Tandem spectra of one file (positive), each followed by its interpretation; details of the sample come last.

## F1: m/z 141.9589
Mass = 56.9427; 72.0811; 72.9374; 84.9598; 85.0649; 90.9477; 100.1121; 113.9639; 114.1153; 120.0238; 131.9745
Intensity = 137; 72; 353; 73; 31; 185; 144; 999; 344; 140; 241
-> Reads as inorganic or metal-containing ion. Confidence 0.80. Elutes at 130 s.

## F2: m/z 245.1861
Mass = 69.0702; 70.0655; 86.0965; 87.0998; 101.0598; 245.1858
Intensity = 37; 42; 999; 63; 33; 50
assignment = -; C4H8N+ (loss of C8H17NO3); C5H12N+ (loss of C7H13NO3); -; -; precursor
-> Tentatively H-Leu-Ile-OH, CCC(C)C(NC(=O)C(N)CC(C)C)C(=O)O or a related isomer (C12H24N2O3, [M+H]+). Likely class: Carboxylic acids and derivatives. Confidence 0.50. Elutes at 131 s.
Possible structures for C12H24N2O3 [M+H]+ (probability): Isoleucylisoleucine, CCC(C)C(N)C(=O)NC(C(=O)O)C(C)CC (0.06); Leucylleucine, CC(C)CC(N)C(=O)NC(CC(C)C)C(=O)O (0.05); H-Leu-Ile-OH, CCC(C)C(NC(=O)C(N)CC(C)C)C(=O)O (0.05); H-Ile-Leu-OH, CCC(C)C(N)C(=O)NC(CC(C)C)C(=O)O (0.04); not listed (0.80)

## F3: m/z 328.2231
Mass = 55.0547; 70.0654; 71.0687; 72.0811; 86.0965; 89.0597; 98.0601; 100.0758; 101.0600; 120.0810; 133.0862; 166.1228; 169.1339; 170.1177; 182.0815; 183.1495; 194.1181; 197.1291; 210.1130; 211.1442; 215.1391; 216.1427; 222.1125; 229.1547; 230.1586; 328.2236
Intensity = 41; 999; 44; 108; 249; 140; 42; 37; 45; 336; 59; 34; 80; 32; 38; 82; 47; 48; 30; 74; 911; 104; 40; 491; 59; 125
assignment = C4H7+; C4H8N+; -; C4H10N+; C5H12N+; -; C5H8NO+; -; C5H9O2+; C8H10N+; -; -; C9H17N2O+ (loss of C7H13NO3); -; -; C10H19N2O+ (loss of C6H11NO3); C11H16NO2+ (loss of C5H14N2O2); C10H17N2O2+ (loss of C6H13NO2); -; C11H19N2O2+ (loss of C5H11NO2); C10H19N2O3+ (loss of C6H11NO); -; -; C11H21N2O3+ (loss of C5H9NO); -; precursor
-> Tentatively Ile-Pro-Val, CCC(C)C(N)C(=O)N1CCCC1C(=O)NC(C(=O)O)C(C)C or a related isomer (C16H29N3O4, [M+H]+). Confidence 0.52. Elutes at 131 s.
Possible structures for C16H29N3O4 [M+H]+ (probability): Diprotin B, CC(C)CC(NC(=O)C1CCCN1C(=O)C(N)C(C)C)C(=O)O (0.18); CCC(C)C(NC(=O)C1CCCN1C(=O)C(N)C(C)C)C(=O)O (0.12); Ile-Pro-Val, CCC(C)C(N)C(=O)N1CCCC1C(=O)NC(C(=O)O)C(C)C (0.11); Leu-Pro-Val, CC(C)CC(N)C(=O)N1CCCC1C(=O)NC(C(=O)O)C(C)C (0.04); not listed (0.55)

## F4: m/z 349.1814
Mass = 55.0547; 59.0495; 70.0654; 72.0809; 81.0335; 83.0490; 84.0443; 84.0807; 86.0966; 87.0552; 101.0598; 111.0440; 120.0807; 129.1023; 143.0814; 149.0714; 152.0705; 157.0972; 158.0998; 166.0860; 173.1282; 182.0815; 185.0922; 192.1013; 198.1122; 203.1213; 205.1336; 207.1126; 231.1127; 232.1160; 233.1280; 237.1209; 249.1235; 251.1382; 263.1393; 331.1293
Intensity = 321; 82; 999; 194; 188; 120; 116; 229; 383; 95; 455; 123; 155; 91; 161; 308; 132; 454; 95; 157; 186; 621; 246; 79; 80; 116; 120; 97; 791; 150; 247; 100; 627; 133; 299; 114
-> Small ions: 143.0814 C6H11N2O2+, 129.1023 C6H13N2O+, 120.0807 C8H10N+, 111.0440 C6H7O2+, 101.0598 C5H9O2+, 87.0552 C3H7N2O+, 86.0966 C5H12N+, 84.0807 C5H10N+, 84.0443 C4H6NO+, 83.0490 C5H7O+, 81.0335 C5H5O+, 72.0809 C4H10N+, 70.0654 C4H8N+, 59.0495 C3H7O+, 55.0547 C4H7+. Elutes at 134 s.

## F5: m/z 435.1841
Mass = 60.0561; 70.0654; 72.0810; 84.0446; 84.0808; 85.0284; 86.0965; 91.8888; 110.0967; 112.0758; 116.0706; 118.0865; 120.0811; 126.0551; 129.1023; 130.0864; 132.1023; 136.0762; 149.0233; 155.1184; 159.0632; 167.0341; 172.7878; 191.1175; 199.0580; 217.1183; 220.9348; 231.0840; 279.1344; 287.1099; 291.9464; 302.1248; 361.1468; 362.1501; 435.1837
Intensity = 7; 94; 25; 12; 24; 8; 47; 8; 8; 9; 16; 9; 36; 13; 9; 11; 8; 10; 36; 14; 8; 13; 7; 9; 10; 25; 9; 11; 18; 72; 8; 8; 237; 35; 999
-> Small ions: 155.1184 C8H15N2O+, 126.0551 C6H8NO2+, 120.0811 C8H10N+, 116.0706 C5H10NO2+, 86.0965 C5H12N+, 84.0808 C5H10N+, 84.0446 C4H6NO+, 72.0810 C4H10N+, 70.0654 C4H8N+. Elutes at 134 s.

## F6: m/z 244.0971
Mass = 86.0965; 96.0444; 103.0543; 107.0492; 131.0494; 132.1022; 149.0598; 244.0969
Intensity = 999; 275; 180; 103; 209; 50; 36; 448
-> Best ion formula, uncertain: C14H14NO3+. Elutes at 135 s.

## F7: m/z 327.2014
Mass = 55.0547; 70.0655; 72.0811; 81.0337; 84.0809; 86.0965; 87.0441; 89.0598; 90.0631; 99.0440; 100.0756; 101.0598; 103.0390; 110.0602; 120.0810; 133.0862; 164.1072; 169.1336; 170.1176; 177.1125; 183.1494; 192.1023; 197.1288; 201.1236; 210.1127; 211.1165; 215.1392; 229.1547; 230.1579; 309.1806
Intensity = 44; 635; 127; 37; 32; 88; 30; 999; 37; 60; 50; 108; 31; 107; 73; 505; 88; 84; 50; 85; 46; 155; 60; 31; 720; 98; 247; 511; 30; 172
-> Small ions: 169.1336 C9H17N2O+, 164.1072 C10H14NO+, 133.0862 C6H13O3+, 120.0810 C8H10N+, 110.0602 C6H8NO+, 101.0598 C5H9O2+, 100.0756 C5H10NO+, 99.0440 C5H7O2+, 89.0598 C4H9O2+, 86.0965 C5H12N+, 72.0811 C4H10N+, 70.0655 C4H8N+. Elutes at 135 s.

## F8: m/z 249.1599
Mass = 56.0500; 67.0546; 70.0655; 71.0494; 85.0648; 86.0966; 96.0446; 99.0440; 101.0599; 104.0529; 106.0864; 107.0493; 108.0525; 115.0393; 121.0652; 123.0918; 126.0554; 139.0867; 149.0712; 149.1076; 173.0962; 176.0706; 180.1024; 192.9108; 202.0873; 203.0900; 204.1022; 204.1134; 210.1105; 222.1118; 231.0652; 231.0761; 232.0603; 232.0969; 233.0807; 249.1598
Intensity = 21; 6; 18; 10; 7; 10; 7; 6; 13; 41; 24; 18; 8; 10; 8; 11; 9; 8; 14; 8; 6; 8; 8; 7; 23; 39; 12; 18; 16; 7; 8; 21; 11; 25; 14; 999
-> Best ion formula, uncertain: C14H21N2O2+. This scan alone may not settle the call. Elutes at 136 s.
